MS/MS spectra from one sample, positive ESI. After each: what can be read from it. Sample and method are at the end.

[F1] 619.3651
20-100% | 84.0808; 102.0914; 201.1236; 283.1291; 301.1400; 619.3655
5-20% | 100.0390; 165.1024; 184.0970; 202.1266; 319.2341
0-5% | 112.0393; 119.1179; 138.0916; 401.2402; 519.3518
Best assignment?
Ion C27H51N6O10+, likely [M+H]+ of C27H50N6O10; structure open. (p = 0.99). Retention 323 s.
Ranked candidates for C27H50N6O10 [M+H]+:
- Desferrioxamine G1, NCCCCCN(O)C(=O)CCC(O)=NCCCCCN(O)C(=O)CCC(O)=NCCCCCN(O)C(=O)CCC(=O)O: 0.11
- something else: 0.89
Peak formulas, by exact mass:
- 84.0808: C5H10N+
- 100.0390: C4H6NO2+
- 102.0914: C5H12NO+
- 165.1024: C9H13N2O+
- 184.0970: C9H14NO3+
- 201.1236: C9H17N2O3+
- 283.1291: C13H19N2O5+
- 319.2341: C14H31N4O4+
- 619.3655: precursor

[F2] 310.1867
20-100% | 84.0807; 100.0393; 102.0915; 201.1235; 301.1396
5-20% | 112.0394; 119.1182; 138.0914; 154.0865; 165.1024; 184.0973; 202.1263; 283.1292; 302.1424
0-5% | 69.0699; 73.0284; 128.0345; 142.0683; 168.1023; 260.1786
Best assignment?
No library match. Tentative formulas, best first: C14H24N5O3+ (score 0.49, explains 76%). By mass alone: 165.1024 C9H13N2O+, 119.1182 C5H15N2O+, 102.0915 C5H12NO+, 100.0393 C4H6NO2+, 84.0807 C5H10N+. Possible markers: 84.0807 (lysine or pipecolate immonium). Retention 324 s.

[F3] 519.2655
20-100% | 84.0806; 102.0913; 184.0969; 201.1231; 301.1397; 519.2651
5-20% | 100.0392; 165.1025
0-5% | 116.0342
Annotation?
Ion C22H39N4O10+, likely [M+H]+ of C22H38N4O10; structure open. Class: Fatty Acyls. This scan alone may not settle the call. (p = 0.90). Retention 332 s.
Ranked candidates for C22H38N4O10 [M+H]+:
- O=C(O)CCC(=O)NCCCCCN(O)C(=O)CCC(=O)NCCCCCN(O)C(=O)CCC(=O)O (in silico): 0.18
- something else: 0.82
Peak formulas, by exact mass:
- 84.0806: C5H10N+
- 100.0392: C4H6NO2+
- 102.0913: C5H12NO+
- 116.0342: C4H6NO3+
- 165.1025: C9H13N2O+
- 184.0969: C9H14NO3+
- 201.1231: C9H17N2O3+
- 301.1397: C13H21N2O6+
- 519.2651: precursor

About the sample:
Species: Pseudoalteromonas
MS platform: impact II
Preparation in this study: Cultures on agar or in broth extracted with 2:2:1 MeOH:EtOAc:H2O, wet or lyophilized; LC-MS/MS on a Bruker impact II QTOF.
Strain: Cnat2-18
Medium: broth
Extract: Lyophilized
Study: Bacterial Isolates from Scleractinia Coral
